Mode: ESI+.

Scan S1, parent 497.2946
{213.123, 100.0} [C10H17N2O3+];{144.102, 41.0} [C7H14NO2+];{116.072, 11.7};{279.104, 11.4};{257.187, 10.1} [C13H25N2O3+];{214.125, 9.8}
{145.101, 6.3} [C11H13+];{202.100, 4.2};{178.056, 3.9};{142.049, 3.8};{164.039, 3.6};{213.028, 3.6}
{180.118, 3.4};{216.053, 3.4};{175.148, 3.2};{309.139, 3.1};{495.246, 3.1};{162.051, 2.9}
{311.143, 2.9};{411.052, 2.9};{219.257, 2.8};{401.158, 2.8}
Annotation: Ion C24H41N4O7+, likely [M+H]+ of C24H40N4O7; structure open. Class: Polypeptides. Observed at 3.0 min.

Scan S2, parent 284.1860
{202.107, 100.0} [C9H16NO4+];{145.050, 30.2} [C6H9O4+];{123.116, 15.0} [C9H15+];{203.109, 8.1};{243.146, 6.6};{284.187, 6.6} [C15H26NO4+ (precursor)]
{162.079, 5.5};{237.137, 5.5};{228.125, 5.3};{99.046, 3.8};{229.126, 3.6};{109.101, 3.4}
{140.147, 3.1};{220.104, 3.1};{110.073, 3.1};{235.091, 2.8};{170.065, 2.6};{154.086, 2.5}
{265.106, 2.5};{163.080, 2.4};{119.089, 2.2};{102.090, 2.0}
Annotation: Tentative composition C15H26NO4+. A better scan would help confirm this. Observed at 2.9 min.

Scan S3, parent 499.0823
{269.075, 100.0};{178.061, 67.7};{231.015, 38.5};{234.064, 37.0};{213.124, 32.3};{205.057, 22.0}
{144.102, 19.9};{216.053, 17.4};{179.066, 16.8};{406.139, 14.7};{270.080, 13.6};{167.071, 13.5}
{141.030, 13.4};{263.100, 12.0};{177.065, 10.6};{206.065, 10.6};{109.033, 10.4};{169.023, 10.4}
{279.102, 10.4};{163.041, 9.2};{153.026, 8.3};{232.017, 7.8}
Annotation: Probably not a sample metabolite as such: calcium adduct ion, CaC16H24N2O12Na+. Observed at 3.0 min.

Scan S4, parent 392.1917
{234.076, 100.0} [C12H12NO4+];{392.194, 47.0} [C18H26N5O5+ (precursor)];{114.104, 25.2};{166.047, 20.5};{120.085, 19.6};{235.074, 17.7}
{333.141, 15.2};{206.082, 14.0} [C11H12NO3+];{350.174, 12.6};{198.057, 11.6};{111.120, 10.8};{190.098, 8.9} [C10H12N3O+]
{149.023, 7.5} [C8H5O3+];{121.086, 7.4};{217.075, 7.4} [C15H9N2+];{266.034, 7.4};{188.071, 7.2} [C11H10NO2+];{98.060, 7.1} [C5H8NO+]
{113.060, 7.1} [C6H9O2+];{146.059, 7.0};{317.056, 6.1};{155.014, 6.0}
Annotation: Ion C18H26N5O5+, likely [M+H]+ of C18H25N5O5; structure open. Class: Carboxylic acids and derivatives. Observed at 2.4 min.
Candidates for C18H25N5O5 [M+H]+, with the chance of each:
  Estatin A, N=C(N)NCCCCNC(=O)C(Cc1ccccc1)NC(=O)C1OC1C(=O)O 43%
  NCCCCN=C(N)NC(=O)C(Cc1ccccc1)NC(=O)C1OC1C(=O)O 17%
  not listed 40%

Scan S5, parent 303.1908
{144.102, 100.0} [C7H14NO2+];{145.048, 19.9};{217.130, 14.3};{202.105, 13.7};{133.103, 12.2};{145.108, 11.9}
{123.117, 11.9} [C9H15+];{98.098, 9.2};{220.110, 9.2};{159.066, 8.8} [C7H11O4+];{257.110, 8.7};{146.050, 8.7}
{175.119, 8.5};{140.141, 8.3};{216.120, 8.3};{128.103, 7.0};{162.074, 6.9};{140.035, 6.5} [C6H6NO3+]
{185.159, 6.5};{216.069, 6.1};{217.103, 6.1};{218.044, 6.0}
Annotation: Tentative composition C14H27N2O5+. Observed at 2.8 min.

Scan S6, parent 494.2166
{162.022, 100.0} [C5H8NO3S+];{213.122, 37.6};{169.124, 28.8};{245.120, 25.4} [C12H21O3S+];{151.113, 22.8};{116.018, 19.4}
{144.102, 18.8} [C7H14NO2+];{227.110, 17.5} [C12H19O2S+];{144.010, 16.4};{133.101, 14.2} [C10H13+];{419.179, 10.9};{152.114, 10.3}
{244.138, 9.3} [C12H22NO2S+];{348.153, 8.6};{170.024, 7.8};{233.061, 7.3} [C4H13N2O9+];{179.047, 7.2};{242.118, 6.9}
{116.072, 6.7} [C5H10NO2+];{129.065, 6.1};{145.062, 6.1};{365.174, 5.9} [C15H29N2O6S+]
Annotation: Ion C20H36N3O9S+, likely [M+H]+ of C20H35N3O9S; structure open. Class: Carboxylic acids and derivatives. Observed at 2.9 min.
Candidates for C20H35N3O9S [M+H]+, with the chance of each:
  NC(CCC(=O)NC(CSC(CCCCCCCO)CC(=O)O)C(=O)NCC(=O)O)C(=O)O (in silico) 18%
  not listed 82%

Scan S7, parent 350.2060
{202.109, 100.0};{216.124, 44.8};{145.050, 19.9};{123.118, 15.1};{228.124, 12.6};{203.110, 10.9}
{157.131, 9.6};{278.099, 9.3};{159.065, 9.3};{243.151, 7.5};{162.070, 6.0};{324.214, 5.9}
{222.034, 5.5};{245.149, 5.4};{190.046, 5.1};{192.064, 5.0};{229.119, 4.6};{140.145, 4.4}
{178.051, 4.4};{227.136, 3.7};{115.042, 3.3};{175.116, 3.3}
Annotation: Tentative composition C18H28N3O4+. A better scan would help confirm this. Observed at 3.1 min.

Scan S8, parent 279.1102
{236.057, 100.0} [C12H9N2NaO2+•];{279.111, 56.1} [C15H16N2NaO2+ (precursor)];{233.129, 37.2};{237.059, 24.4};{234.131, 17.4};{120.086, 9.9}
{205.096, 8.5};{202.106, 7.4};{205.044, 6.4};{176.056, 6.3};{95.049, 6.2} [C6H7O+];{123.042, 6.1} [C5H8NaO2+]
{119.084, 6.0};{107.084, 5.9};{165.067, 5.9};{155.081, 5.8} [C7H11N2O2+];{160.062, 5.5};{242.147, 5.5}
{233.183, 5.4};{277.171, 5.4};{117.052, 5.2};{191.086, 5.2} [C15H11+]
Annotation: Tentative composition C15H16N2NaO2+. Observed at 3.1 min.
Candidates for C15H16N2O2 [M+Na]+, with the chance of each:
  Ancymidol, COc1ccc(C(O)(c2cncnc2)C2CC2)cc1 26%
  not listed 74%

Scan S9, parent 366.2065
{208.098, 100.0} [C11H14NO3+];{148.075, 50.2} [C9H10NO+];{220.110, 41.3} [C13H16O3+•];{309.154, 39.2};{279.146, 27.2};{261.132, 19.4}
{209.096, 18.4} [C15H13O+];{266.077, 16.8};{166.064, 16.1};{116.074, 14.5};{145.101, 13.7} [C11H13+];{281.161, 13.2}
{202.106, 12.8};{233.140, 12.2} [C14H19NO2+•];{210.101, 11.0};{275.199, 10.7};{251.151, 10.4} [C14H21NO3+•];{232.099, 10.1}
{337.205, 9.9};{140.034, 9.6} [C6H6NO3+];{135.067, 8.9};{301.172, 8.6}
Annotation: Ion C23H28NO3+, likely [M+H]+ of C23H27NO3; structure open. A better scan would help confirm this. Observed at 3.0 min.

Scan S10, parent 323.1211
{178.050, 100.0} [C9H8NO3+];{191.082, 32.0} [C10H11N2O2+];{179.058, 28.4} [C9H9NO3+•];{205.057, 18.2};{210.038, 16.0};{206.053, 11.4}
{166.060, 10.4};{219.122, 10.1};{151.108, 9.7};{200.118, 9.1};{177.065, 9.0};{228.029, 7.9}
{120.095, 7.5};{270.052, 7.1};{144.067, 7.0};{137.005, 6.9};{293.090, 6.9};{150.097, 6.8}
{178.092, 6.5};{205.162, 6.0};{247.129, 5.8};{109.067, 5.7}
Annotation: Tentative composition C15H19N2O6+. A better scan would help confirm this. Observed at 2.6 min.

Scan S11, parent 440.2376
{180.102, 100.0} [C10H14NO2+];{233.148, 19.7} [C10H21N2O4+];{181.104, 10.5};{165.076, 6.3} [C6H13O5+];{215.137, 5.4};{213.124, 4.9} [C10H17N2O3+]
{149.085, 3.5};{234.147, 3.2};{148.075, 2.9};{144.067, 2.6};{116.072, 2.4};{120.079, 2.0}
{121.089, 1.8};{182.105, 1.5};{151.063, 1.4};{107.052, 1.3};{243.127, 1.2};{264.123, 1.2}
{166.082, 1.2};{216.144, 1.2};{397.154, 1.1};{290.833, 1.1}
Annotation: Ion C21H34N3O7+, likely [M+H]+ of C21H33N3O7; structure open. Class: Carboxylic acids and derivatives. Observed at 2.7 min.

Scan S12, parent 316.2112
{102.092, 100.0} [C5H12NO+];{123.118, 28.7} [C9H15+];{316.210, 26.7} [C16H30NO5+ (precursor)];{115.041, 16.0} [C8H5N+•];{103.094, 7.7};{128.108, 7.5} [C7H14NO+]
{184.171, 4.7} [C11H22NO+];{124.119, 4.4};{205.094, 4.3};{260.146, 3.2};{166.090, 2.0};{133.049, 1.9}
{101.020, 1.9};{260.061, 1.9};{189.066, 1.8};{163.017, 1.7};{136.046, 1.6};{107.048, 1.6}
{207.020, 1.5};{222.047, 1.5};{299.965, 1.5};{131.052, 1.5}
Annotation: Ion formula C16H30NO5+; adduct and structure open. A better scan would help confirm this. Observed at 2.3 min.

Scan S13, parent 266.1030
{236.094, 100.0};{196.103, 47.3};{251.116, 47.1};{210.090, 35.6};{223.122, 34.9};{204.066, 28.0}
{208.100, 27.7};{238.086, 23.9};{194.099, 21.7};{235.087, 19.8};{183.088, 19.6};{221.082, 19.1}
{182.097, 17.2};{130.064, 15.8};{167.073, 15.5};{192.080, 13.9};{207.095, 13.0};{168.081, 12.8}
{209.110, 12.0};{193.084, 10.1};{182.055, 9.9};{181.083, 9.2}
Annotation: Tentative composition C13H16NO5+. A better scan would help confirm this. Much of the strong signal is not assigned to this ion. Observed at 2.7 min.

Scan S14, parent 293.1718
{293.171, 100.0} [C15H26NaO4+ (precursor)];{275.161, 19.1} [C15H24NaO3+];{276.162, 3.2};{202.109, 2.7};{102.096, 1.7};{189.051, 1.4}
{178.051, 1.2};{238.148, 1.1};{137.139, 1.1};{111.079, 1.0} [C5H12NaO+];{121.035, 1.0};{204.040, 1.0}
{248.139, 1.0};{137.099, 0.9};{231.137, 0.9} [C13H20NaO2+];{179.064, 0.9};{190.055, 0.9};{135.096, 0.9}
{167.052, 0.9};{100.993, 0.8};{164.045, 0.8};{192.078, 0.8}
Annotation: Tentative composition C15H26NaO4+. Observed at 2.8 min.

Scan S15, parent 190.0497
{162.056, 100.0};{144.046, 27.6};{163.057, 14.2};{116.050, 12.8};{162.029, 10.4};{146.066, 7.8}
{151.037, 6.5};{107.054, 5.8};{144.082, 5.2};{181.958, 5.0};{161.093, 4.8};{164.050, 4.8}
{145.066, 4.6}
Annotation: Tentative composition C10H8NO3+. This spectrum alone may not be enough to confirm it. Observed at 1.1 min.

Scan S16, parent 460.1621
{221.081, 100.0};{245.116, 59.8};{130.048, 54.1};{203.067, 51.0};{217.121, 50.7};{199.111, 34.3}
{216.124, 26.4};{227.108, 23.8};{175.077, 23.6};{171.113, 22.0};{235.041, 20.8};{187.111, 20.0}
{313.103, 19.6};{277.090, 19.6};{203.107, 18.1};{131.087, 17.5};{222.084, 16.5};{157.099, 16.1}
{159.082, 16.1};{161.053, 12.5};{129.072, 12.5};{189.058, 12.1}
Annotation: Formula: undetermined. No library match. Observed at 3.0 min.

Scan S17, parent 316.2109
{216.123, 100.0} [C10H18NO4+];{159.065, 31.2} [C7H11O4+];{316.213, 22.4} [C16H30NO5+ (precursor)];{99.042, 15.4};{176.092, 12.7} [C7H14NO4+];{102.090, 11.5}
{217.123, 11.2} [C14H17O2+];{154.018, 6.7};{115.041, 6.2};{116.109, 6.0};{230.124, 5.8};{260.059, 5.4}
{262.054, 5.3};{174.107, 5.3};{242.139, 5.3} [C12H20NO4+];{107.049, 5.1} [C7H7O+];{239.092, 5.0};{173.135, 4.7}
{285.083, 4.7};{98.095, 4.6};{123.122, 4.6};{192.086, 4.5} [C7H14NO5+]
Annotation: Tentatively COC(=O)CCC(=O)OCCN1C(C)(C)CC(O)CC1(C)C (C16H29NO5, [M+H]+). Class: Fatty Acyls. A better scan would help confirm this. Observed at 1.5 min.
Candidates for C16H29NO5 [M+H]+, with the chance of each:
  COC(=O)CCC(=O)OCCN1C(C)(C)CC(O)CC1(C)C 67%
  C=C(CC(=O)OC)OOCCN1C(C)(C)CC(O)CC1(C)C 3%
  not listed 30%

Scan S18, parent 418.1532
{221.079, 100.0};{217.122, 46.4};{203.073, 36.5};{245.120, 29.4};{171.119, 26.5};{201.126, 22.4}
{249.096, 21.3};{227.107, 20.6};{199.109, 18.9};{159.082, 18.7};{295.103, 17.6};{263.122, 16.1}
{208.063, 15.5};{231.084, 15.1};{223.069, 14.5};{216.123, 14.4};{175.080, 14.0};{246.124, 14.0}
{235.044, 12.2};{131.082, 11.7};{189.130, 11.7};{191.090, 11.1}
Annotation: Formula: undetermined. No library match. Observed at 2.4 min.

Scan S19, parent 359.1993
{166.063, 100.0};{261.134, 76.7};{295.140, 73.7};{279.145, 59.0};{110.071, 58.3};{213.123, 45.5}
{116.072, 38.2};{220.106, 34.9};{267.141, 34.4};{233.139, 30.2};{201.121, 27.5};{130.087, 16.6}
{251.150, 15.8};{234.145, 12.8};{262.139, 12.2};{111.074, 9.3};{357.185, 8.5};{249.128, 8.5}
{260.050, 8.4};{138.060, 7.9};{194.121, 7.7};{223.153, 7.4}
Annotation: By mass alone: 130.087 C6H12NO2+, 110.071 C5H8N3+. Formula: undetermined. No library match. Observed at 2.9 min.

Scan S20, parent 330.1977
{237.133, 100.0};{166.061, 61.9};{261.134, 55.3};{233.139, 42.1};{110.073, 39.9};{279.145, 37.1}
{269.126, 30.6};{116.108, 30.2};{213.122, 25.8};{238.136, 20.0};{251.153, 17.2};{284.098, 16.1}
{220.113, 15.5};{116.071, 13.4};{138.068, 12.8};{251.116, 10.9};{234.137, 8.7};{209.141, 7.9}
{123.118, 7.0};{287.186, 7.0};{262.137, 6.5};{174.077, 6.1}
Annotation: By mass alone: 116.108 C6H14NO+, 116.071 C5H10NO2+. Formula: undetermined. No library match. Observed at 2.7 min.

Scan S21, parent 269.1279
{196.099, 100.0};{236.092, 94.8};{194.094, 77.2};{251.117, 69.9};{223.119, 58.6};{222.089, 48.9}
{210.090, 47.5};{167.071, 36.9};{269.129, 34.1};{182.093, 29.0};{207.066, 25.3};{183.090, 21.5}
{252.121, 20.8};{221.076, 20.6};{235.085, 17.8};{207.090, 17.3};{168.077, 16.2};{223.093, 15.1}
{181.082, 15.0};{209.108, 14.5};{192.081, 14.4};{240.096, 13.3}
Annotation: Ion formula C16H17N2O2+; adduct and structure open. A better scan would help confirm this. Observed at 2.5 min.

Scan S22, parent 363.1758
{204.087, 100.0} [C8H14NO5+];{186.077, 37.8} [C8H12NO4+];{116.071, 33.2} [C5H10NO2+];{150.053, 28.5};{188.086, 20.3};{174.082, 18.2}
{158.083, 17.1} [C10H10N2+•];{248.104, 12.8} [C14H16O4+•];{120.081, 11.9} [C8H10N+];{337.203, 10.3};{130.051, 9.7};{176.089, 9.7}
{173.133, 9.5} [C13H17+];{214.076, 9.3};{106.069, 8.8};{317.163, 8.6};{112.040, 8.0} [C5H6NO2+];{205.099, 7.9}
{228.072, 7.8} [C6H14NO8+];{216.124, 7.4} [C10H18NO4+];{122.054, 7.3};{188.140, 7.1}
Annotation: Tentative composition C15H27N2O8+. A better scan would help confirm this. Observed at 2.6 min.

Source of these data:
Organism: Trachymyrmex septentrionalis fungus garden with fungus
Mass spectrometer: maXis
Study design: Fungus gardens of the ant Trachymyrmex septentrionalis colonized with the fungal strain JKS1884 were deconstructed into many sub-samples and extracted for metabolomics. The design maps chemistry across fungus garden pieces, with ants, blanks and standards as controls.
This injection: strain: JKS1884; material: fungus garden; extract: dichloromethane-methanol 2:1; method: C18 reverse phase, ESI positive, maXis Q-TOF
Project: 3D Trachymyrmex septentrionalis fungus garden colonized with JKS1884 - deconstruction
